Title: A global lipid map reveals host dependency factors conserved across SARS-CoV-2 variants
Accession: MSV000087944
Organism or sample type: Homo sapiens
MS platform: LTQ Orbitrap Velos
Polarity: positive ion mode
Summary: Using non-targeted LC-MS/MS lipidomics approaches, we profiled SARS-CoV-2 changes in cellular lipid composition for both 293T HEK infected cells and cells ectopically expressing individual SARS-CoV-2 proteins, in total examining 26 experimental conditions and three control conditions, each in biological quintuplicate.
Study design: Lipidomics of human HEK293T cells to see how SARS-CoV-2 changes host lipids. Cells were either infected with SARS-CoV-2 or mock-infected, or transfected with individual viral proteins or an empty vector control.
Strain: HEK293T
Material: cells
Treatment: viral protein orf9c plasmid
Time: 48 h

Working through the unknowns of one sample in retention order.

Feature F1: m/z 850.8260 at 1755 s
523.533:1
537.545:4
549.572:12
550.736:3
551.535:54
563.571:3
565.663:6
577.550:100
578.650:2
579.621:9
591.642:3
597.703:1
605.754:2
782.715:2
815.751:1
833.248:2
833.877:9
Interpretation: Tentative composition C54H108NO5+. This scan alone may not settle the call.

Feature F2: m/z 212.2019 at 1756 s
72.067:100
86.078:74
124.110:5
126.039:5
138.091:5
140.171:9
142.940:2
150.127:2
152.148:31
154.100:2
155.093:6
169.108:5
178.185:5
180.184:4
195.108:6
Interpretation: Tentative composition C13H26NO+. This scan alone may not settle the call. Some main peaks are unassigned, so the spectrum may be mixed.

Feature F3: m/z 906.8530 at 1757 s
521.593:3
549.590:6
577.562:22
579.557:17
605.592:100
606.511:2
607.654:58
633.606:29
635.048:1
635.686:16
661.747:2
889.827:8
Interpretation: C57H112NO6+; most likely C57H108O6 as [M+NH4]+. No structure assigned.

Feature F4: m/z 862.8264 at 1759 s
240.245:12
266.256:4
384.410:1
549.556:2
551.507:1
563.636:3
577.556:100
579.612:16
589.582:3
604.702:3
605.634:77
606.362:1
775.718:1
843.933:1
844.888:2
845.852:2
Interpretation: Tentative composition C55H108NO5+. This scan alone may not settle the call.

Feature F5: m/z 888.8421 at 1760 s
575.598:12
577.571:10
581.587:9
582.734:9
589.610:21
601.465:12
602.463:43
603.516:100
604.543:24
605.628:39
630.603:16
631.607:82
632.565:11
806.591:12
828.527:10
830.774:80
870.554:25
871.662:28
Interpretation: Tentative composition C57H110NO5+.

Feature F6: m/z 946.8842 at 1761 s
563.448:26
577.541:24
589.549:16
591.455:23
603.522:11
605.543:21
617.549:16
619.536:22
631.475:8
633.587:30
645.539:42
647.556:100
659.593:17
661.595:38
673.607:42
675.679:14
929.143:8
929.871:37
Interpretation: Tentative composition C60H116NO6+.

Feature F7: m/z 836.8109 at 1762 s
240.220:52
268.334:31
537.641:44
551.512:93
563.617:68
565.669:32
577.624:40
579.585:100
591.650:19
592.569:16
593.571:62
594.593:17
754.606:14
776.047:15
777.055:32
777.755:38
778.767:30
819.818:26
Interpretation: Tentative composition C53H106NO5+.

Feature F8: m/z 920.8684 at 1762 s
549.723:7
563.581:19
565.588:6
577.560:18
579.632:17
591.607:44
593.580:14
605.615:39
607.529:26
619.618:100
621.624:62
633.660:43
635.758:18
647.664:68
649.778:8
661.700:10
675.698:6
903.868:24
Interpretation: Tentative composition C58H114NO6+.

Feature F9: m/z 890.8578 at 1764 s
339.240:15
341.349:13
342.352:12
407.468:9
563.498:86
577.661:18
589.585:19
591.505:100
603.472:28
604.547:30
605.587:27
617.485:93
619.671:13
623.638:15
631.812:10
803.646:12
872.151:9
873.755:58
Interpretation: Tentative composition C57H112NO5+. Some main peaks are unassigned, so the spectrum may be mixed.

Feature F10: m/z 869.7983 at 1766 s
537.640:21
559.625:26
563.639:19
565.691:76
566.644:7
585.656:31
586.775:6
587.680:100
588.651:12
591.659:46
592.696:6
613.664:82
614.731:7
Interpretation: Tentative composition C55H106NaO5+. This ion alone may not settle the call.

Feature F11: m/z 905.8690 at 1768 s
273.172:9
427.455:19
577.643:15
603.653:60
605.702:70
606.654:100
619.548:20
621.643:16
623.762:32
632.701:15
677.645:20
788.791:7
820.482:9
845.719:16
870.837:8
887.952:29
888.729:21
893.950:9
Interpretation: Tentative composition C57H113N2O5+. This ion alone may not settle the call.

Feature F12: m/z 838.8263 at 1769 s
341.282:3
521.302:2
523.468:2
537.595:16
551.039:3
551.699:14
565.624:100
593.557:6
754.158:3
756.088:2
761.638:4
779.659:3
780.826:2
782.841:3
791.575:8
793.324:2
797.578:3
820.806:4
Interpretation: Tentative composition C53H108NO5+. This scan alone may not settle the call.

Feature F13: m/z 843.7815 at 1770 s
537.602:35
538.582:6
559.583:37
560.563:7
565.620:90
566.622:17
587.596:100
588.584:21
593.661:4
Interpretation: Tentative composition C53H104NaO5+. This ion alone may not settle the call.

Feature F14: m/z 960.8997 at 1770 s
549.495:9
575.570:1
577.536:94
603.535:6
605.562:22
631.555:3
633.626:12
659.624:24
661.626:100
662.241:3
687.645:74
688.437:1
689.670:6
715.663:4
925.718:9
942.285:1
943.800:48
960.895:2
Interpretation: Tentative composition C61H118NO6+.

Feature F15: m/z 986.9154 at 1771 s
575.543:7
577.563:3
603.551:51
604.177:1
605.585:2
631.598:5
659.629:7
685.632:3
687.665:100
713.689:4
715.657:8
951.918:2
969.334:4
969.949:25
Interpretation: The ion is C63H120NO6+. This scan alone may not settle the call.

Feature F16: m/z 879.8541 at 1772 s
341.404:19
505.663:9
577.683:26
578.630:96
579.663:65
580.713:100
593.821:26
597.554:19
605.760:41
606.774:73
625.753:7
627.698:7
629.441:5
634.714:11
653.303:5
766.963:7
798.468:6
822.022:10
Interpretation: Tentative composition C55H111N2O5+. This ion alone may not settle the call.

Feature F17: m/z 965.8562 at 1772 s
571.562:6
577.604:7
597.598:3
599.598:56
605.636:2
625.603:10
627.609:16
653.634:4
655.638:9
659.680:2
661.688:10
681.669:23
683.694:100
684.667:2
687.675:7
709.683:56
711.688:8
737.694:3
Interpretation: Tentative composition C61H114NaO6+. This scan alone may not settle the call.

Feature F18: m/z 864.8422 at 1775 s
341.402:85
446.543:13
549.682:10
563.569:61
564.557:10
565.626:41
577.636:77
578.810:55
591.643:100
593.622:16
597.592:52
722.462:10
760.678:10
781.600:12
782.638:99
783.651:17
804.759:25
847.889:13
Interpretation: Tentative composition C55H110NO5+.

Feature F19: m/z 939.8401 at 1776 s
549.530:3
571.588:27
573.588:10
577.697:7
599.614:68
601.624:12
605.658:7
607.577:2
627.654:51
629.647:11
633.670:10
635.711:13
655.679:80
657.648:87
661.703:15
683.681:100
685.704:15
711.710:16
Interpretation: Tentative composition C61H111O6+. This scan alone may not settle the call.

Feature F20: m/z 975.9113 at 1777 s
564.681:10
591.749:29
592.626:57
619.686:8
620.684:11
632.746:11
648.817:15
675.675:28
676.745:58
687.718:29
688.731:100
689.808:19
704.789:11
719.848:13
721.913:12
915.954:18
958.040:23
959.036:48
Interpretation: Tentative composition C61H119N2O6+. This ion alone may not settle the call.

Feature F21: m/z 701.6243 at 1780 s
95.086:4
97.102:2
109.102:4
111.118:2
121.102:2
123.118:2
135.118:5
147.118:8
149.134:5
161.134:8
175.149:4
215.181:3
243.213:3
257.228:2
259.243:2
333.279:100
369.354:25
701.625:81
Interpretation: Tentatively the lipid CE 20:1 (C47H82O2, [M+Na]+).
Peak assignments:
  95.086: C7H11+
  109.102: C8H13+
  135.118: C10H15+
  147.118: C11H15+
  149.134: C11H17+
  161.134: C12H17+
  333.279: C20H38NaO2+
  369.354: C27H45+
  701.625: C47H82NaO2+ precursor

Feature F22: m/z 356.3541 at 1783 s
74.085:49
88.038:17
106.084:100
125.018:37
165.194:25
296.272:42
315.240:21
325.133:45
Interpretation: Tentative composition C22H46NO2+. Some main peaks are unassigned, so the spectrum may be mixed.

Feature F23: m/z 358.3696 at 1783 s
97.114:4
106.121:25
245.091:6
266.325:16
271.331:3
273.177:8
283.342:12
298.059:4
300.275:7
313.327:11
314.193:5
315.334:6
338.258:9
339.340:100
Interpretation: Tentative composition C22H48NO2+.

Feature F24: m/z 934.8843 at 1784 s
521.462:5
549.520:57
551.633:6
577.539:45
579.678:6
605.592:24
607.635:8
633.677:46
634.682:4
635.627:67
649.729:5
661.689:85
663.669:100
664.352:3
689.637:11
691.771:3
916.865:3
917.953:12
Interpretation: C59H116NO6+; most likely C59H112O6 as [M+NH4]+. No structure assigned.

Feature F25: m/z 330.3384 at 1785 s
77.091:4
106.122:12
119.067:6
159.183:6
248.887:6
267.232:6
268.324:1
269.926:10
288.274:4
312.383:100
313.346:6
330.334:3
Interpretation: Tentative composition C20H44NO2+. Some main peaks are unassigned, so the spectrum may be mixed.
